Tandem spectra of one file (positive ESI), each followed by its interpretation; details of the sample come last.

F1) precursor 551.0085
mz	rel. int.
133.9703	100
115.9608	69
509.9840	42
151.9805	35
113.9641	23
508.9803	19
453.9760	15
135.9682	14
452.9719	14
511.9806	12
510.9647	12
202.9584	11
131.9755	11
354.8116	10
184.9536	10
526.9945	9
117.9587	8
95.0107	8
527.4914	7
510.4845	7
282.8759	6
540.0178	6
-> Likely inorganic or metal-containing ion. (p = 0.65). RT = 13.3 min

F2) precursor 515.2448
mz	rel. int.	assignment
123.0421	100
181.0845	69	C6H9N6O+
137.0582	64
197.0818	50
255.1194	46
193.0844	44	C7H9N6O+
253.1055	41	C9H13N6O3+
195.0998	39	C7H11N6O+
269.1351	37
237.1078	35	C8H17N2O6+
271.1144	34
121.0608	30	C3H9N2O3+
251.1252	27
267.1236	23
239.0928	23
252.1286	23
179.0671	22
513.4008	22
99.0437	21	C5H7O2+
211.0974	21
223.0934	21
179.1088	21
-> Best ion formula, uncertain: C21H35N6O9+. The call may need more than this one scan. (p = 0.52). RT = 10.6 min

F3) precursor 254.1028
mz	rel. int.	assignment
91.0542	100	C7H7+ loss of C5H9NO5
135.0680	62	C8H9NO+•
119.0481	38
162.0573	34
134.0613	29	C8H8NO+ loss of C4H8O4
107.0486	28	C7H7O+ loss of C5H9NO4
144.0442	27	C9H6NO+ loss of C3H10O4
136.0750	23	C8H10NO+ loss of C4H6O4
103.0524	13
120.0456	13	C7H6NO+ loss of C5H10O4
123.0423	12
92.0560	11
117.0608	7
164.1076	7	C10H14NO+ loss of C2H2O4
108.0576	7
95.0467	6
147.0428	6
121.0635	6
145.0487	5
115.0569	5
79.0560	4
138.0635	4
-> Likely formula C12H15NO5 ([M+H]+, ion C12H16NO5+). (p = 0.79). RT = 3.6 min.
Chance of each structure for C12H15NO5 [M+H]+: COCC(=O)NC(Cc1ccc(O)cc1)C(=O)O 0.09; COC(=O)NC(Cc1ccc(O)cc1)C(=O)OC (in silico) 0.05; N-Lactoyl-tyrosine (N-Lac-Tyr), CC(O)C(=O)NC(Cc1ccc(O)cc1)C(=O)O 0.04; 1-carboxyethyltyrosine, CC(NC(Cc1ccc(O)cc1)C(=O)O)C(=O)O 0.03; not listed 0.79

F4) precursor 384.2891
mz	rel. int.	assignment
283.1700	100	C19H23O2+ loss of C6H15N
147.1161	34	C11H15+
175.1101	28
284.1730	23
133.1024	14	C10H13+
119.0876	13
121.1030	12
163.1107	6
148.1209	6
339.2345	5
177.1308	5
121.0621	4
176.1122	4
193.1304	3
151.1096	3
105.0687	3
101.0598	3
222.0988	3
132.0991	3
340.2357	3
163.0719	3
181.0837	3
-> Best ion formula, uncertain: C25H38NO2+. (p = 0.51). RT = 6.1 min

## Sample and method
Mass spectrometer: maXis
Preparation in this study: Synthetic standards diluted 1 in 50 and analysed by LC-MS/MS on a Bruker maXis instrument.
This injection: run type: standard; material: muricholic acid conjugated with tyrosine; method: Bruker maXis, 1 in 50 dilution
Project: Amino Acid Conjugate Bile Acids
